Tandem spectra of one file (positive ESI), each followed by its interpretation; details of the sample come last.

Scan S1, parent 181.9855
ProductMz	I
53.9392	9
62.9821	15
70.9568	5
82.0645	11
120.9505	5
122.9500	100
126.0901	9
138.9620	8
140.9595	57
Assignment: Likely inorganic or metal-containing ion. A better scan would help confirm this.

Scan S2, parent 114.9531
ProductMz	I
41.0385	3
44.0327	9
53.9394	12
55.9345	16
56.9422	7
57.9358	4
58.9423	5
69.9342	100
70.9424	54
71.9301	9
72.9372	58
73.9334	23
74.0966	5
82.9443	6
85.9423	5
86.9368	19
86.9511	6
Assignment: Likely inorganic or metal-containing ion.

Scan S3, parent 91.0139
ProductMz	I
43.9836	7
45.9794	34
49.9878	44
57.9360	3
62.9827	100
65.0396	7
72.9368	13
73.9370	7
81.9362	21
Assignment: Likely inorganic or metal-containing ion.

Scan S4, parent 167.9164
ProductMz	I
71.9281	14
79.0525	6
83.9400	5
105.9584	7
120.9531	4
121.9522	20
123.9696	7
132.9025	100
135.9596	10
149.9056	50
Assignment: Likely inorganic or metal-containing ion.

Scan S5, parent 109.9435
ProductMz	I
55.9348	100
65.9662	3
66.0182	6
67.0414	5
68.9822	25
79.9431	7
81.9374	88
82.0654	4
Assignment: Likely inorganic or metal-containing ion.

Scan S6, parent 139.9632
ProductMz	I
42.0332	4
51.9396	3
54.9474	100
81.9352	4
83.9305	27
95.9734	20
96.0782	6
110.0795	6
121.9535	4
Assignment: Likely inorganic or metal-containing ion.

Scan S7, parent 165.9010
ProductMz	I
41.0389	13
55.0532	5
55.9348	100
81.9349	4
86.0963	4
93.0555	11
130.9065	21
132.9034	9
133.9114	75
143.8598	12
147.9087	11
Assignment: Likely inorganic or metal-containing ion.

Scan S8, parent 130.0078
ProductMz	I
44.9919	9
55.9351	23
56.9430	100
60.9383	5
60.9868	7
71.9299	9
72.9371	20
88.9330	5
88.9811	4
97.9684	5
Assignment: Likely inorganic or metal-containing ion.

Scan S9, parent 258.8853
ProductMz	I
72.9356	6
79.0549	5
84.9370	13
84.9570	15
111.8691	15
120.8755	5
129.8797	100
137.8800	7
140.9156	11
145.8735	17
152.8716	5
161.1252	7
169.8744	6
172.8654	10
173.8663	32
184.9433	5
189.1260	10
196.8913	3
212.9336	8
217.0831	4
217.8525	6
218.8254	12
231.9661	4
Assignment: Likely inorganic or metal-containing ion.

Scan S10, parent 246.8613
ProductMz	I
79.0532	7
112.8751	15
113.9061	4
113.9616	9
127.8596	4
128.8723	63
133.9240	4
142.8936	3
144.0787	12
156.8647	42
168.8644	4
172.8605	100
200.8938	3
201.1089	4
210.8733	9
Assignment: Likely inorganic or metal-containing ion.

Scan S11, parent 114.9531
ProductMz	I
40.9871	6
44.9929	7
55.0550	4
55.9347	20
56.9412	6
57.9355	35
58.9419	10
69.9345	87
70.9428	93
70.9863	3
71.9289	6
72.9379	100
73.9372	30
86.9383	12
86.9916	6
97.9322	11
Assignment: Likely inorganic or metal-containing ion.

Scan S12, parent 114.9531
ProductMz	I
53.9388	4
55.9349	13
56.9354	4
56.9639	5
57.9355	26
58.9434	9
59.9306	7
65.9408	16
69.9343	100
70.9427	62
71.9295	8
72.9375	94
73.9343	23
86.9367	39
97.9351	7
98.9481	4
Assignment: Likely inorganic or metal-containing ion.

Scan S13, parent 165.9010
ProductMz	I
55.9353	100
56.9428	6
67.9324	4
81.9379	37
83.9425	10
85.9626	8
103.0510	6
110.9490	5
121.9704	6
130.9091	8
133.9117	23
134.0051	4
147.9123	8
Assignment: Likely inorganic or metal-containing ion.

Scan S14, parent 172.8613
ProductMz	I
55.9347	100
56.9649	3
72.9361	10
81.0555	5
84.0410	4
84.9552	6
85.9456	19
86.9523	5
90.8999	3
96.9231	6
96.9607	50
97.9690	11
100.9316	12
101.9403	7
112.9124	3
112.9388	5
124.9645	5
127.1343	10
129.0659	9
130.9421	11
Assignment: Likely inorganic or metal-containing ion.

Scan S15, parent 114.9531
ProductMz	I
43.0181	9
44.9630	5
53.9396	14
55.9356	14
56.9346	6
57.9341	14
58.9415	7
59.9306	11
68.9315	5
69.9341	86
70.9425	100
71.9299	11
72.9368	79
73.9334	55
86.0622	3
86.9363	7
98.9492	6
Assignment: Likely inorganic or metal-containing ion.

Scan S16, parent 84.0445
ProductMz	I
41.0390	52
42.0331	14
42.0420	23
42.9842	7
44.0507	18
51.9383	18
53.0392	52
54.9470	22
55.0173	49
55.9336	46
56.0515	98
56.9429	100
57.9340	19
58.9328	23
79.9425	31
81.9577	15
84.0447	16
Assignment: Tentative composition C4H6NO+. This spectrum alone may not be enough to confirm it.

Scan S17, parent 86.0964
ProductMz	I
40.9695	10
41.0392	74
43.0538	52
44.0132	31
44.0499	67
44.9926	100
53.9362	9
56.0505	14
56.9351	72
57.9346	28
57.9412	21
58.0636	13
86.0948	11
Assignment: Tentative composition C5H12N+. This spectrum alone may not be enough to confirm it. Much of the strong signal is not assigned to this ion.

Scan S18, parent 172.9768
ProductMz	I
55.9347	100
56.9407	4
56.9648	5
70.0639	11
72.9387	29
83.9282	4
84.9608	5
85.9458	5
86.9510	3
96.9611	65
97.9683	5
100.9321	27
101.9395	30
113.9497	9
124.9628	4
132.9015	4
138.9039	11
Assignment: Likely inorganic or metal-containing ion.

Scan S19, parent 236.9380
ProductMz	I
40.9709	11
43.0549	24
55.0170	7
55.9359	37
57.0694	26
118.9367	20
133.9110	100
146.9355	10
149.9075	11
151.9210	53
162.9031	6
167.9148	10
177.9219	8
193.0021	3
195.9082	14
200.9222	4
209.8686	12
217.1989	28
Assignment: Likely inorganic or metal-containing ion.

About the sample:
Source: Homo sapiens
MS platform: 6545 Q-TOF LC/MS
Study: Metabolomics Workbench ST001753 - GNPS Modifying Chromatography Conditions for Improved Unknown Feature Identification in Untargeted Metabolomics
